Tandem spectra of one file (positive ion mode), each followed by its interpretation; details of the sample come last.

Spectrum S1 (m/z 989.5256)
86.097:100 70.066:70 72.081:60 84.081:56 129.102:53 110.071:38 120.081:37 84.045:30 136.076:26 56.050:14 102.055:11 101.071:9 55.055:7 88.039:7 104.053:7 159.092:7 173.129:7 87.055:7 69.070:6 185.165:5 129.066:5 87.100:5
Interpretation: Low-mass fragments fit 173.129 C8H17N2O2+, 159.092 C10H11N2+, 136.076 C8H10NO+, 129.066 C5H9N2O2+, 120.081 C8H10N+, 110.071 C5H8N3+, 102.055 C4H8NO2+, 101.071 C4H9N2O+, 88.039 C3H6NO2+, 87.055 C3H7N2O+, 86.097 C5H12N+, 84.081 C5H10N+, 84.045 C4H6NO+, 72.081 C4H10N+, 70.066 C4H8N+, 69.070 C5H9+, 56.050 C3H6N+, 55.055 C4H7+. Possible markers: 136.076 (tyrosine immonium), 120.081 (phenylalanine immonium), 110.071 (histidine immonium). It comes off at 4.6 min.

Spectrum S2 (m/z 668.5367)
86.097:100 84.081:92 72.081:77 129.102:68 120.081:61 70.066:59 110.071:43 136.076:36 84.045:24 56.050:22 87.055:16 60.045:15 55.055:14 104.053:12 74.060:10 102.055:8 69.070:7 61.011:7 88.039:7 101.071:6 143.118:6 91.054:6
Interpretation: Low-mass fragments fit 143.118 C7H15N2O+, 136.076 C8H10NO+, 120.081 C8H10N+, 110.071 C5H8N3+, 102.055 C4H8NO2+, 101.071 C4H9N2O+, 91.054 C7H7+, 88.039 C3H6NO2+, 87.055 C3H7N2O+, 86.097 C5H12N+, 84.081 C5H10N+, 84.045 C4H6NO+, 74.060 C3H8NO+, 72.081 C4H10N+, 70.066 C4H8N+, 69.070 C5H9+, 60.045 C2H6NO+, 56.050 C3H6N+, 55.055 C4H7+. Possible markers: 136.076 (tyrosine immonium), 120.081 (phenylalanine immonium), 110.071 (histidine immonium). Candidate ion formulas, none certain: C41H70N3O4+ 0.37. It comes off at 4.4 min.

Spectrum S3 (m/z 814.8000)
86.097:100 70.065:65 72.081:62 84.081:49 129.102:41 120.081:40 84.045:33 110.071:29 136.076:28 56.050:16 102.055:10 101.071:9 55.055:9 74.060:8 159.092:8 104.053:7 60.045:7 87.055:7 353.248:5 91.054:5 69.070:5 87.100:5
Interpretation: Low-mass fragments fit 159.092 C10H11N2+, 136.076 C8H10NO+, 120.081 C8H10N+, 110.071 C5H8N3+, 102.055 C4H8NO2+, 101.071 C4H9N2O+, 87.055 C3H7N2O+, 86.097 C5H12N+, 84.081 C5H10N+, 84.045 C4H6NO+, 74.060 C3H8NO+, 72.081 C4H10N+, 70.065 C4H8N+, 60.045 C2H6NO+, 56.050 C3H6N+, 55.055 C4H7+. Possible markers: 136.076 (tyrosine immonium), 120.081 (phenylalanine immonium), 110.071 (histidine immonium). It comes off at 4.6 min.

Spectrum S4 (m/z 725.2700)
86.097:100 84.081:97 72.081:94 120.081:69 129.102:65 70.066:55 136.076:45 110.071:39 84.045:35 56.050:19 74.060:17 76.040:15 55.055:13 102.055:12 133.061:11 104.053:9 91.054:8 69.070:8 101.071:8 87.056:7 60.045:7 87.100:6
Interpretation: Low-mass fragments fit 136.076 C8H10NO+, 120.081 C8H10N+, 110.071 C5H8N3+, 102.055 C4H8NO2+, 101.071 C4H9N2O+, 91.054 C7H7+, 87.056 C3H7N2O+, 86.097 C5H12N+, 84.081 C5H10N+, 84.045 C4H6NO+, 76.040 C2H6NO2+, 74.060 C3H8NO+, 72.081 C4H10N+, 70.066 C4H8N+, 69.070 C5H9+, 60.045 C2H6NO+, 56.050 C3H6N+, 55.055 C4H7+. Possible markers: 136.076 (tyrosine immonium), 120.081 (phenylalanine immonium), 110.071 (histidine immonium). Candidate ion formulas, none certain: C40H41N2O11+ 0.09. It comes off at 4.3 min.

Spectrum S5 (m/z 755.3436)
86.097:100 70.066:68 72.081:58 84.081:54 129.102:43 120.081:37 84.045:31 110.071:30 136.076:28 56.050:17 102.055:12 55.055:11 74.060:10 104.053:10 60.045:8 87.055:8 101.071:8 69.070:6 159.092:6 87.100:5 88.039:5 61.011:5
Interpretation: Low-mass fragments fit 159.092 C10H11N2+, 136.076 C8H10NO+, 120.081 C8H10N+, 110.071 C5H8N3+, 102.055 C4H8NO2+, 101.071 C4H9N2O+, 88.039 C3H6NO2+, 87.055 C3H7N2O+, 86.097 C5H12N+, 84.081 C5H10N+, 84.045 C4H6NO+, 74.060 C3H8NO+, 72.081 C4H10N+, 70.066 C4H8N+, 69.070 C5H9+, 60.045 C2H6NO+, 56.050 C3H6N+, 55.055 C4H7+. Possible markers: 136.076 (tyrosine immonium), 120.081 (phenylalanine immonium), 110.071 (histidine immonium). It comes off at 4.6 min.

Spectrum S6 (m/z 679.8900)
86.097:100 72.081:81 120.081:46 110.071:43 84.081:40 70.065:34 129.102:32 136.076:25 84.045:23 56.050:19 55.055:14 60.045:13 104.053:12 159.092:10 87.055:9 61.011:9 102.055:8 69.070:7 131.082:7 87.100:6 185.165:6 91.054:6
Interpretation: Low-mass fragments fit 159.092 C10H11N2+, 136.076 C8H10NO+, 131.082 C5H11N2O2+, 120.081 C8H10N+, 110.071 C5H8N3+, 102.055 C4H8NO2+, 91.054 C7H7+, 87.055 C3H7N2O+, 86.097 C5H12N+, 84.081 C5H10N+, 84.045 C4H6NO+, 72.081 C4H10N+, 70.065 C4H8N+, 69.070 C5H9+, 60.045 C2H6NO+, 56.050 C3H6N+, 55.055 C4H7+. Possible markers: 136.076 (tyrosine immonium), 120.081 (phenylalanine immonium), 110.071 (histidine immonium). It comes off at 4.7 min.

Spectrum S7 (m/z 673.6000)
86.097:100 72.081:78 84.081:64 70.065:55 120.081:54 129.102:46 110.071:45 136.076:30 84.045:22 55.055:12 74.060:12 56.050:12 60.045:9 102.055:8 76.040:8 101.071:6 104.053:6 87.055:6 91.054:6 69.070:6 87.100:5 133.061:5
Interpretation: Low-mass fragments fit 136.076 C8H10NO+, 120.081 C8H10N+, 110.071 C5H8N3+, 102.055 C4H8NO2+, 101.071 C4H9N2O+, 91.054 C7H7+, 87.055 C3H7N2O+, 86.097 C5H12N+, 84.081 C5H10N+, 84.045 C4H6NO+, 76.040 C2H6NO2+, 74.060 C3H8NO+, 72.081 C4H10N+, 70.065 C4H8N+, 69.070 C5H9+, 60.045 C2H6NO+, 56.050 C3H6N+, 55.055 C4H7+. Possible markers: 136.076 (tyrosine immonium), 120.081 (phenylalanine immonium), 110.071 (histidine immonium). Candidate ion formulas, none certain: C41H77N4O3+ 0.17. It comes off at 4.4 min.

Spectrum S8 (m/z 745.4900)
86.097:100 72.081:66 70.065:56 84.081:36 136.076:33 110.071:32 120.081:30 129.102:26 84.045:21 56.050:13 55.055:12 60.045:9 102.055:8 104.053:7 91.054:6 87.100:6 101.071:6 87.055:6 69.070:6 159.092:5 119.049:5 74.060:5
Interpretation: Low-mass fragments fit 159.092 C10H11N2+, 136.076 C8H10NO+, 120.081 C8H10N+, 110.071 C5H8N3+, 102.055 C4H8NO2+, 101.071 C4H9N2O+, 91.054 C7H7+, 87.055 C3H7N2O+, 86.097 C5H12N+, 84.081 C5H10N+, 84.045 C4H6NO+, 72.081 C4H10N+, 70.065 C4H8N+, 69.070 C5H9+, 60.045 C2H6NO+, 56.050 C3H6N+, 55.055 C4H7+. Possible markers: 136.076 (tyrosine immonium), 120.081 (phenylalanine immonium), 110.071 (histidine immonium). It comes off at 4.6 min.

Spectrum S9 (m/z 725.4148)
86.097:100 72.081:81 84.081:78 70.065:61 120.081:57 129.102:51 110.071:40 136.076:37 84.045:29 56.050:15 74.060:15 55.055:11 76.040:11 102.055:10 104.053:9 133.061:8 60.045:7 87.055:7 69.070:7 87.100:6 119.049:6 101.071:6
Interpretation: Low-mass fragments fit 136.076 C8H10NO+, 120.081 C8H10N+, 110.071 C5H8N3+, 102.055 C4H8NO2+, 101.071 C4H9N2O+, 87.055 C3H7N2O+, 86.097 C5H12N+, 84.081 C5H10N+, 84.045 C4H6NO+, 76.040 C2H6NO2+, 74.060 C3H8NO+, 72.081 C4H10N+, 70.065 C4H8N+, 69.070 C5H9+, 60.045 C2H6NO+, 56.050 C3H6N+, 55.055 C4H7+. Possible markers: 136.076 (tyrosine immonium), 120.081 (phenylalanine immonium), 110.071 (histidine immonium). It comes off at 4.5 min.

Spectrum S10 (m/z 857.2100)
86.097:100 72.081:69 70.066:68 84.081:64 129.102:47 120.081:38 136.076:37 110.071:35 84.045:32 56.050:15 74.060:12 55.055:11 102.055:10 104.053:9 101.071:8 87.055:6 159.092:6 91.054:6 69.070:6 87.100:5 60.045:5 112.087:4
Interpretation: Low-mass fragments fit 159.092 C10H11N2+, 136.076 C8H10NO+, 120.081 C8H10N+, 110.071 C5H8N3+, 102.055 C4H8NO2+, 101.071 C4H9N2O+, 91.054 C7H7+, 87.055 C3H7N2O+, 86.097 C5H12N+, 84.081 C5H10N+, 84.045 C4H6NO+, 74.060 C3H8NO+, 72.081 C4H10N+, 70.066 C4H8N+, 69.070 C5H9+, 60.045 C2H6NO+, 56.050 C3H6N+, 55.055 C4H7+. Possible markers: 136.076 (tyrosine immonium), 120.081 (phenylalanine immonium), 110.071 (histidine immonium). It comes off at 4.5 min.

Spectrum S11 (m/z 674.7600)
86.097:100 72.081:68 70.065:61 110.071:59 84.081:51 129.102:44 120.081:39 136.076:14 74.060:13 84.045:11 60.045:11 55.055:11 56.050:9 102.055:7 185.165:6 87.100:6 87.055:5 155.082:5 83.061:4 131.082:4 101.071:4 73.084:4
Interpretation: Low-mass fragments fit 136.076 C8H10NO+, 120.081 C8H10N+, 110.071 C5H8N3+, 102.055 C4H8NO2+, 86.097 C5H12N+, 84.081 C5H10N+, 84.045 C4H6NO+, 74.060 C3H8NO+, 72.081 C4H10N+, 70.065 C4H8N+, 60.045 C2H6NO+, 56.050 C3H6N+, 55.055 C4H7+. Possible markers: 120.081 (phenylalanine immonium), 110.071 (histidine immonium), 86.097 (leucine or isoleucine immonium). It comes off at 4.4 min.

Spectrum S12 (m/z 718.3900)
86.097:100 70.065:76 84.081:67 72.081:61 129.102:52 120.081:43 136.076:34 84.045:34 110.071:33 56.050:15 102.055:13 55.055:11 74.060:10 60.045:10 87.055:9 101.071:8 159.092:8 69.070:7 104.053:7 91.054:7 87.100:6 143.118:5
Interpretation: Low-mass fragments fit 159.092 C10H11N2+, 136.076 C8H10NO+, 120.081 C8H10N+, 110.071 C5H8N3+, 102.055 C4H8NO2+, 101.071 C4H9N2O+, 91.054 C7H7+, 87.055 C3H7N2O+, 86.097 C5H12N+, 84.081 C5H10N+, 84.045 C4H6NO+, 74.060 C3H8NO+, 72.081 C4H10N+, 70.065 C4H8N+, 69.070 C5H9+, 60.045 C2H6NO+, 56.050 C3H6N+, 55.055 C4H7+. Possible markers: 136.076 (tyrosine immonium), 120.081 (phenylalanine immonium), 110.071 (histidine immonium). It comes off at 4.5 min.

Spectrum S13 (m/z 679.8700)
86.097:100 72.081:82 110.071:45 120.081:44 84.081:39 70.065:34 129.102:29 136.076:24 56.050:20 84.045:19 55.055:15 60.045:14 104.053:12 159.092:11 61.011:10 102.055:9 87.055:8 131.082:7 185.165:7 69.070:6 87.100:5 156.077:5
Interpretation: Low-mass fragments fit 159.092 C10H11N2+, 156.077 C6H10N3O2+, 136.076 C8H10NO+, 131.082 C5H11N2O2+, 120.081 C8H10N+, 110.071 C5H8N3+, 102.055 C4H8NO2+, 87.055 C3H7N2O+, 86.097 C5H12N+, 84.081 C5H10N+, 84.045 C4H6NO+, 72.081 C4H10N+, 70.065 C4H8N+, 69.070 C5H9+, 60.045 C2H6NO+, 56.050 C3H6N+, 55.055 C4H7+. Possible markers: 136.076 (tyrosine immonium), 120.081 (phenylalanine immonium), 110.071 (histidine immonium). It comes off at 4.6 min.

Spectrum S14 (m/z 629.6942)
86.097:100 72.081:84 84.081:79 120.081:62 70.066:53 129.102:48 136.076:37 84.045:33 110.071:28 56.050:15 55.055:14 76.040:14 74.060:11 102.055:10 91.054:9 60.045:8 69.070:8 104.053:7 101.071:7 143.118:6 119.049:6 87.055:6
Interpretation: Low-mass fragments fit 143.118 C7H15N2O+, 136.076 C8H10NO+, 120.081 C8H10N+, 110.071 C5H8N3+, 102.055 C4H8NO2+, 101.071 C4H9N2O+, 91.054 C7H7+, 87.055 C3H7N2O+, 86.097 C5H12N+, 84.081 C5H10N+, 84.045 C4H6NO+, 76.040 C2H6NO2+, 74.060 C3H8NO+, 72.081 C4H10N+, 70.066 C4H8N+, 69.070 C5H9+, 60.045 C2H6NO+, 56.050 C3H6N+, 55.055 C4H7+. Possible markers: 136.076 (tyrosine immonium), 120.081 (phenylalanine immonium), 110.071 (histidine immonium). It comes off at 4.5 min.

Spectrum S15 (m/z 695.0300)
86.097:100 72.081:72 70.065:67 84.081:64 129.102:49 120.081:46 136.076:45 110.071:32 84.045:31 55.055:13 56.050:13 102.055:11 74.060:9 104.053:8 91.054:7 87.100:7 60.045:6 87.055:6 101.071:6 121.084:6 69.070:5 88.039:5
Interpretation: Low-mass fragments fit 136.076 C8H10NO+, 120.081 C8H10N+, 110.071 C5H8N3+, 102.055 C4H8NO2+, 101.071 C4H9N2O+, 91.054 C7H7+, 88.039 C3H6NO2+, 87.055 C3H7N2O+, 86.097 C5H12N+, 84.081 C5H10N+, 84.045 C4H6NO+, 74.060 C3H8NO+, 72.081 C4H10N+, 70.065 C4H8N+, 69.070 C5H9+, 60.045 C2H6NO+, 56.050 C3H6N+, 55.055 C4H7+. Possible markers: 136.076 (tyrosine immonium), 120.081 (phenylalanine immonium), 110.071 (histidine immonium). It comes off at 4.5 min.

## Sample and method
Organism or sample type: Mus musculus
Instrument: Q Exactive
This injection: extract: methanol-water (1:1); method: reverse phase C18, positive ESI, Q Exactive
Dataset: ABX 3D Mouse Plates 1-16
Keywords: 3DMouse
